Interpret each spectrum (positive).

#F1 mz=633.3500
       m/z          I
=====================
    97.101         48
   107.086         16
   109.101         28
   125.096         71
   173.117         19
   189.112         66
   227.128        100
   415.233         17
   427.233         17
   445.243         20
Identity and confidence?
Best ion formula, uncertain: C31H53O13+. This ion alone may not settle the call. Estimated probability 0.55. Elutes at 4.6 min.
Peak assignments: 97.101: C7H13+; 107.086: C8H11+; 109.101: C8H13+; 173.117: C9H17O3+; 189.112: C9H17O4+; 227.128: C12H19O4+; 415.233: C21H35O8+; 427.233: C22H35O8+; 445.243: C22H37O9+

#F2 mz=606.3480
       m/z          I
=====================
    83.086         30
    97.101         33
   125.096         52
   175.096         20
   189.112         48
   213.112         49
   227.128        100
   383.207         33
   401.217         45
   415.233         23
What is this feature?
Best ion formula, uncertain: C29H52NO12+. Elutes at 4.7 min.
Peak assignments: 83.086: C6H11+; 97.101: C7H13+; 175.096: C8H15O4+; 189.112: C9H17O4+; 213.112: C11H17O4+; 227.128: C12H19O4+; 383.207: C20H31O7+; 401.217: C20H33O8+; 415.233: C21H35O8+

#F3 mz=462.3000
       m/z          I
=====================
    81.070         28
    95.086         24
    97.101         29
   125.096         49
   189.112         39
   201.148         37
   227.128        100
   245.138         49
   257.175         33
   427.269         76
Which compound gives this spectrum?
Best ion formula, uncertain: C23H45NO6P+. This ion alone may not settle the call. Estimated probability 0.58. Elutes at 4.7 min.
Peak assignments: 81.070: C6H9+; 95.086: C7H11+; 97.101: C7H13+; 201.148: C11H21O3+

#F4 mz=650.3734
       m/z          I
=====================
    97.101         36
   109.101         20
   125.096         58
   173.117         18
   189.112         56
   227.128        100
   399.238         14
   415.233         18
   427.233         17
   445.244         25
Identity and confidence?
Best ion formula, uncertain: C31H56NO13+. Elutes at 4.6 min.
Peak assignments: 97.101: C7H13+; 109.101: C8H13+; 173.117: C9H17O3+; 189.112: C9H17O4+; 227.128: C12H19O4+; 399.238: C21H35O7+; 415.233: C21H35O8+; 427.233: C22H35O8+; 445.244: C22H37O9+

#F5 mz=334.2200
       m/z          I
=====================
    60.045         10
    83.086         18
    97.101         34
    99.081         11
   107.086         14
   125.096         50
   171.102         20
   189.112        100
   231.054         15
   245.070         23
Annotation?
Likely formula C16H28O6 ([M+NH4]+, ion C16H32NO6+). Estimated probability 0.88. Elutes at 4.7 min.
Peak assignments: 83.086: C6H11+; 97.101: C7H13+; 99.081: C6H11O+; 107.086: C8H11+; 171.102: C9H15O3+; 189.112: C9H17O4+
Ranked candidates for C16H28O6 [M+NH4]+: 9-(hexanoyloxymethoxy)-9-oxononanoic acid, CCCCCC(=O)OCOC(=O)CCCCCCCC(=O)O: 0.29; none of these: 0.71

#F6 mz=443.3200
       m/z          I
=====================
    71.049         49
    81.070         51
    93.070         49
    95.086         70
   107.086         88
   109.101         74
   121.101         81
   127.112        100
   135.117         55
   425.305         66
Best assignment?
Low-mass fragments fit 135.117 C10H15+, 127.112 C8H15O+, 109.101 C8H13+, 107.086 C8H11+, 95.086 C7H11+, 93.070 C7H9+, 81.070 C6H9+, 71.049 C4H7O+. Formula candidates: C25H47O4S+ (score 0.09, explains 86%). Elutes at 4.7 min.

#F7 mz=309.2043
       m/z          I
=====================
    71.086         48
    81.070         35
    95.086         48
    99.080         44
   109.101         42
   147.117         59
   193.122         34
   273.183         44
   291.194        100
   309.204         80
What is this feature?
Neutral losses: H2O to 291.194, 2 H2O to 273.183. Low-mass fragments fit 147.117 C11H15+, 109.101 C8H13+, 99.080 C6H11O+, 95.086 C7H11+, 81.070 C6H9+, 71.086 C5H11+. Elutes at 4.7 min.

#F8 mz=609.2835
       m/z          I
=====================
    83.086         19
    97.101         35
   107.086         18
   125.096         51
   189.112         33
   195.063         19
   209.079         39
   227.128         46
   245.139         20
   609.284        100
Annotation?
Low-mass fragments fit 107.086 C8H11+, 97.101 C7H13+, 83.086 C6H11+. Elutes at 4.6 min.

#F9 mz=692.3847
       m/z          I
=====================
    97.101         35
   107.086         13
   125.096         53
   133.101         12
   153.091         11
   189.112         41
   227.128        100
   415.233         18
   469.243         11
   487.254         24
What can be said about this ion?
Likely formula C33H54O14 ([M+NH4]+, ion C33H58NO14+). This scan alone may not settle the call. Estimated probability 0.77. Elutes at 4.7 min.
Peak assignments: 97.101: C7H13+; 107.086: C8H11+; 153.091: C9H13O2+; 189.112: C9H17O4+; 227.128: C12H19O4+; 415.233: C21H35O8+; 469.243: C24H37O9+; 487.254: C24H39O10+

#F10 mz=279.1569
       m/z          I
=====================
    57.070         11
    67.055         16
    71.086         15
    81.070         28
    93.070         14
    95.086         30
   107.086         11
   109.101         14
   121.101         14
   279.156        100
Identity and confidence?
Best ion formula, uncertain: C14H24NaO4+. Estimated probability 0.59. Elutes at 4.7 min.
Peak assignments: 57.070: C4H9+; 67.055: C5H7+; 71.086: C5H11+; 81.070: C6H9+; 93.070: C7H9+; 95.086: C7H11+; 107.086: C8H11+; 109.101: C8H13+; 279.156: C14H24NaO4+ precursor

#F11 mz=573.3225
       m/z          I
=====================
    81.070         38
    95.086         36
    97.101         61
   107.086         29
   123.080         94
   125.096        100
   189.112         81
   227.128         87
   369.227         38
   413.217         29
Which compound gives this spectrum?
Formula candidates: C36H45O6+ (score 0.63, explains 92%); C27H50NaO11+ (score 0.23, explains 100%). Assuming C36H45O6+: assigned ions: 369.227 C20H33O6+, 227.128 C12H19O4+, 189.112 C9H17O4+, 107.086 C8H11+, 97.101 C7H13+, 95.086 C7H11+, 81.070 C6H9+. Elutes at 4.7 min.

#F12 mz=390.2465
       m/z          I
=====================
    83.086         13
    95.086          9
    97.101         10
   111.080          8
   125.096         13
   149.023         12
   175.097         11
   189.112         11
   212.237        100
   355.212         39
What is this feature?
Formula candidates: C19H36NO7+ (score 0.62, explains 100%). Top candidate: [M+NH4]+ of C19H32O7. Assuming C19H36NO7+: peaks explained: 355.212 C19H31O6+, 212.237 C14H30N+, 189.112 C9H17O4+, 175.097 C8H15O4+, 149.023 C8H5O3+, 111.080 C7H11O+, 97.101 C7H13+, 95.086 C7H11+, 83.086 C6H11+. Elutes at 4.7 min.

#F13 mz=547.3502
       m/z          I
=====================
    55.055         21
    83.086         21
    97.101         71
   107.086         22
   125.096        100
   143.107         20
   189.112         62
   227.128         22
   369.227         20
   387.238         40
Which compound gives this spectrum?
Likely formula C28H50O10 ([M+H]+, ion C28H51O10+). Estimated probability 0.84. Elutes at 4.7 min.
Peak assignments: 55.055: C4H7+; 83.086: C6H11+; 97.101: C7H13+; 107.086: C8H11+; 143.107: C8H15O2+; 189.112: C9H17O4+; 227.128: C12H19O4+; 369.227: C20H33O6+; 387.238: C20H35O7+

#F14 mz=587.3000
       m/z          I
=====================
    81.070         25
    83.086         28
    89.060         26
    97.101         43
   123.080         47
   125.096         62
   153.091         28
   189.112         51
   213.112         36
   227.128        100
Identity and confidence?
Low-mass fragments fit 97.101 C7H13+, 89.060 C4H9O2+, 83.086 C6H11+, 81.070 C6H9+. Formula candidates: C29H48O10P+ (score 0.14, explains 100%). Elutes at 4.6 min.

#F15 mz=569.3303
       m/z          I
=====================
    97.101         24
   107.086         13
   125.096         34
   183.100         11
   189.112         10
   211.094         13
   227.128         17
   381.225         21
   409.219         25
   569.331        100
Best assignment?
Best ion formula, uncertain: C28H50NaO10+. Elutes at 4.7 min.
Peak assignments: 97.101: C7H13+; 107.086: C8H11+; 183.100: C8H16NaO3+; 189.112: C9H17O4+; 211.094: C9H16NaO4+; 227.128: C12H19O4+; 381.225: C19H34NaO6+; 409.219: C20H34NaO7+; 569.331: C28H50NaO10+ precursor

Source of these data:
Organism or sample type: Homo sapiens
Instrument: Q Exactive
Material: anal region
Extract: ethanol-water (9:1)
Method: C18 positive ESI, Q Exactive
Clinical group: healthy
Data set: Amerindians UrbanizationGradient
